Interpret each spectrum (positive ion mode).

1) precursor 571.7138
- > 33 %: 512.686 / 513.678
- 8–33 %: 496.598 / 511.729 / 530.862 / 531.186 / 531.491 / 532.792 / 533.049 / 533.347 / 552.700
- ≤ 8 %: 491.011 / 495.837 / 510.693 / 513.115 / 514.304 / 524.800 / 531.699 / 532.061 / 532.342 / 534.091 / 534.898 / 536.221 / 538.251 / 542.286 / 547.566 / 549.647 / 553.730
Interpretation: Likely inorganic or metal-containing ion. Estimated probability 0.65. Elutes at 18.6 min.

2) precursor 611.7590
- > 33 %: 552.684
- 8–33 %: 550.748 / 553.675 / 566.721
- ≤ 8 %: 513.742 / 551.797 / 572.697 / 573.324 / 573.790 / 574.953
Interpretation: Likely inorganic or metal-containing ion. Estimated probability 0.65. Elutes at 18.7 min.

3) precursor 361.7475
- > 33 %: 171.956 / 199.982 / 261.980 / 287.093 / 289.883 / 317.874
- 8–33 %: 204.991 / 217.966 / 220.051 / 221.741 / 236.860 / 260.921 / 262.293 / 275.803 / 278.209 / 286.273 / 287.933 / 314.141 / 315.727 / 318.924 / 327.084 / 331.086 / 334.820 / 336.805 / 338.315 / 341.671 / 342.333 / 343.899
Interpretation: Likely inorganic or metal-containing ion. Estimated probability 0.65. Elutes at 18.8 min.

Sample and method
Species: Fungi
MS platform: amaZon X
Study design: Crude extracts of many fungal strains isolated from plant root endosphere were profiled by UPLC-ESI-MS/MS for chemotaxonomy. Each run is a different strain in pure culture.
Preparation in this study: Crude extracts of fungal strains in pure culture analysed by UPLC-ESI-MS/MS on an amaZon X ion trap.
Sample: material: crude extract of pure fungal culture; setting: root endosphere isolate; method: UPLC-ESI-MS/MS, amaZon X
Title: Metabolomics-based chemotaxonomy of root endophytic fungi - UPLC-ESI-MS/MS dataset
Keywords: Endophytes, Fungi
MassIVE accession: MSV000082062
